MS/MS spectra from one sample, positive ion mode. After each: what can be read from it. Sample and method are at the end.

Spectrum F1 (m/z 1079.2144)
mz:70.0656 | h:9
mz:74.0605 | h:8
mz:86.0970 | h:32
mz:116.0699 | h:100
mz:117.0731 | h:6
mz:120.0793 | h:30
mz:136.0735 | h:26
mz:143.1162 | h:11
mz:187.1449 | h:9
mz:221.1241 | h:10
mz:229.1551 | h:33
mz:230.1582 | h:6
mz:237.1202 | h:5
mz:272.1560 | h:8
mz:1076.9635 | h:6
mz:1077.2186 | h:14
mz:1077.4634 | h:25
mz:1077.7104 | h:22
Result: By mass alone: 116.0699 C5H10NO2+, 86.0970 C5H12N+, 74.0605 C3H8NO+, 70.0656 C4H8N+. Elutes at 322 s.

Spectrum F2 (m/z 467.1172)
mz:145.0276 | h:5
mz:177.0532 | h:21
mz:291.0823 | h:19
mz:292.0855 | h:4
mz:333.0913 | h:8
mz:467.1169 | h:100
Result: [M+Na]+ of C19H24O12; probably COc1cc(C=CC(=O)OCC(O)COC2OC(C(=O)O)C(O)C(O)C2O)ccc1O or a near isomer. Likely class: Organooxygen compounds. Confidence 0.79. Elutes at 206 s.
Ranked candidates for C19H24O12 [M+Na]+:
20% COc1cc(C=CC(=O)OCC(O)COC2OC(C(=O)O)C(O)C(O)C2O)ccc1O
4% COc1cc(C=CC(=O)OCC(CO)OC2OC(C(=O)O)C(O)C(O)C2O)ccc1O (in silico)
76% something else
Annotated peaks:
145.0276: C9H5O2+
291.0823: C13H16NaO6+
333.0913: C15H18NaO7+
467.1169: C19H24NaO12+ precursor

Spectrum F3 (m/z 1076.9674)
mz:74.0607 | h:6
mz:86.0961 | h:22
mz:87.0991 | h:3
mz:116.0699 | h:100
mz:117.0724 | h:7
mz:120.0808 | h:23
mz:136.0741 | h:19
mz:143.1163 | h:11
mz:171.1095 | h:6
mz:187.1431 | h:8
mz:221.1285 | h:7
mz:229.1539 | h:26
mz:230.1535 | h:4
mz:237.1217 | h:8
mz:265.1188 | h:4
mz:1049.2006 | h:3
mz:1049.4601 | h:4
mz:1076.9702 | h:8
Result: By mass alone: 116.0699 C5H10NO2+, 86.0961 C5H12N+, 74.0607 C3H8NO+. Elutes at 321 s.

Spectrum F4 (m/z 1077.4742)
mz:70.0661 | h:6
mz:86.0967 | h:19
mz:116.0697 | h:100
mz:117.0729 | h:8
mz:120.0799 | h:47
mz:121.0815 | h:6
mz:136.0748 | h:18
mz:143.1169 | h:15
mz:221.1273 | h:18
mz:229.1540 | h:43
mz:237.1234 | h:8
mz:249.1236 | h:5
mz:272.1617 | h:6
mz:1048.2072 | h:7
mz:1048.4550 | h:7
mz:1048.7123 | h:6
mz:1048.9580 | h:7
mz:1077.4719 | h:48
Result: By mass alone: 116.0697 C5H10NO2+, 86.0967 C5H12N+, 70.0661 C4H8N+. Elutes at 317 s.

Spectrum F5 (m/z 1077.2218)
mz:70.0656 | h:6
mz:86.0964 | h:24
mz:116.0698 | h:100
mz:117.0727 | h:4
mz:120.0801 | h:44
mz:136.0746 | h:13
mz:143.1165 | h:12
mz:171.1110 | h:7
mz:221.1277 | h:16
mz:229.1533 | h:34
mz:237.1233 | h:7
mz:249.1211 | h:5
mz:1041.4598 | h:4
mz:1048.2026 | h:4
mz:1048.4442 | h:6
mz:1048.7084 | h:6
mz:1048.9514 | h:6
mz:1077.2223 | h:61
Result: By mass alone: 116.0698 C5H10NO2+, 86.0964 C5H12N+, 70.0656 C4H8N+. Elutes at 318 s.

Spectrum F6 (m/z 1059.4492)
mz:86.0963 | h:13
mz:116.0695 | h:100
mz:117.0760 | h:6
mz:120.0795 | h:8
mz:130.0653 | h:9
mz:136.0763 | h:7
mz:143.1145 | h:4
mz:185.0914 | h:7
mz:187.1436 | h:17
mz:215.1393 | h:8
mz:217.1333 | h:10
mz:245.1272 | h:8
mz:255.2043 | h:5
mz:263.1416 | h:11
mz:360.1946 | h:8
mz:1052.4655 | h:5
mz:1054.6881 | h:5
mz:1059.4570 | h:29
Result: By mass alone: 116.0695 C5H10NO2+, 86.0963 C5H12N+. Elutes at 307 s.

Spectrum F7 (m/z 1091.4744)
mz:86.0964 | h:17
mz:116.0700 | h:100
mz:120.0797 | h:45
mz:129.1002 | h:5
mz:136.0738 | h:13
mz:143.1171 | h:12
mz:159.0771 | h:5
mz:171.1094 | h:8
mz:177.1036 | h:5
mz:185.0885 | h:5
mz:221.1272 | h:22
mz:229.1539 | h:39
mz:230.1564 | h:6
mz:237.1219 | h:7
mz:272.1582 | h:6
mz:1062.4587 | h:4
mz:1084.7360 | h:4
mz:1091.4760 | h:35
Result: By mass alone: 116.0700 C5H10NO2+, 86.0964 C5H12N+. Elutes at 314 s.

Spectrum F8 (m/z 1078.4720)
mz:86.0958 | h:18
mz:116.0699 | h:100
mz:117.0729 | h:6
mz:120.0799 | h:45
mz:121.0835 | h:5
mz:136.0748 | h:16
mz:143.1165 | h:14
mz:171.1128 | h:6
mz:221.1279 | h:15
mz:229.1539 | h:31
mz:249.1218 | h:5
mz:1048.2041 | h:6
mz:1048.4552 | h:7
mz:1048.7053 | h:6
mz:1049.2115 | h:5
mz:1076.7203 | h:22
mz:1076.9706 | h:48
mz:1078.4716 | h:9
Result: By mass alone: 116.0699 C5H10NO2+, 86.0958 C5H12N+. Elutes at 319 s.

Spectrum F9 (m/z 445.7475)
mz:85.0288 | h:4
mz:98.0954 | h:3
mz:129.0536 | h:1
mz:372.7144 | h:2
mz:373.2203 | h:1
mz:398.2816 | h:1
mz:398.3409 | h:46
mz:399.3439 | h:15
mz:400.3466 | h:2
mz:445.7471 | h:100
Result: By mass alone: 98.0954 C6H12N+, 85.0288 C4H5O2+. Elutes at 273 s.

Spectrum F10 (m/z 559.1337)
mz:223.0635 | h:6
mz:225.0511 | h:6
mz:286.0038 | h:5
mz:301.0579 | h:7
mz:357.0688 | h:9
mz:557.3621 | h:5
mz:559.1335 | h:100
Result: Likely siloxane background ion. This scan alone may not settle the call. Confidence 0.93. Elutes at 537 s.

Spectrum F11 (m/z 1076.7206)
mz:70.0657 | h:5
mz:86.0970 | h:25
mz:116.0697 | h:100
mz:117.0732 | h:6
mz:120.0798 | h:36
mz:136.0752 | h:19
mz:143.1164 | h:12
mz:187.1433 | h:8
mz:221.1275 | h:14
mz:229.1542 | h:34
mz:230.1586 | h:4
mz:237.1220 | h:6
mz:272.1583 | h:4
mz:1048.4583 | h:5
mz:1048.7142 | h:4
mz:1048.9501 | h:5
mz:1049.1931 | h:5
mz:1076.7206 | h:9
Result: Tentative composition C56H98N7O13+. Confidence 0.56. Elutes at 320 s.
Annotated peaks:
70.0657: C4H8N+
86.0970: C5H12N+
116.0697: C5H10NO2+
120.0798: C8H10N+
136.0752: C8H10NO+
143.1164: C7H15N2O+
187.1433: C9H19N2O2+
221.1275: C12H17N2O2+
229.1542: C11H21N2O3+
237.1220: C12H17N2O3+
1076.7206: C56H98N7O13+ precursor

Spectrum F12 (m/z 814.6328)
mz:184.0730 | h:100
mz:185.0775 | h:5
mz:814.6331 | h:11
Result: C46H89NO8P+; most likely C46H88NO8P as [M+H]+. No structure assigned. Likely class: Glycerophospholipids. Confidence 0.88. Elutes at 613 s.

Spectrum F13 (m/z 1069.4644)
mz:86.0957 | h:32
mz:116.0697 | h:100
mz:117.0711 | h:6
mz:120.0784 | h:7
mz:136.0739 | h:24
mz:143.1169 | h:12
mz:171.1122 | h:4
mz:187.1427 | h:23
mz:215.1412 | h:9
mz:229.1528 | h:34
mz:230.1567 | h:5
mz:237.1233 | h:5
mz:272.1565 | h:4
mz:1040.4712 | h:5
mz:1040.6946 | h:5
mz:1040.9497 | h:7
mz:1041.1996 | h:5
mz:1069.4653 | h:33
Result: By mass alone: 116.0697 C5H10NO2+, 86.0957 C5H12N+. Elutes at 314 s.

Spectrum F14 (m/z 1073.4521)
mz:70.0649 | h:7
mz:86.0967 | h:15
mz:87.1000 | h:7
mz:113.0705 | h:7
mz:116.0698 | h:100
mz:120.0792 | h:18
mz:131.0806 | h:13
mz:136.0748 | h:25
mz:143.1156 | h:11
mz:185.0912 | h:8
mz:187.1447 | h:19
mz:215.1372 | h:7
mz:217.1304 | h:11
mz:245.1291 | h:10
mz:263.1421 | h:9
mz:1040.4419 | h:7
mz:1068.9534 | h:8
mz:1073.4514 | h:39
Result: By mass alone: 116.0698 C5H10NO2+, 86.0967 C5H12N+, 70.0649 C4H8N+. Elutes at 301 s.

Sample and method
Source given for the study: food metagenome
Instrument: maXis
Sample: method: C18 reverse phase UHPLC, ESI positive, Bruker maXis impact HD; material: White_potato_hash_brown_from_frozen; extract: ethanol-water (19:1); food category: food_source_plant; setting: solid material, frozen
Project: GFOP - Food - Beverage - Data set 1
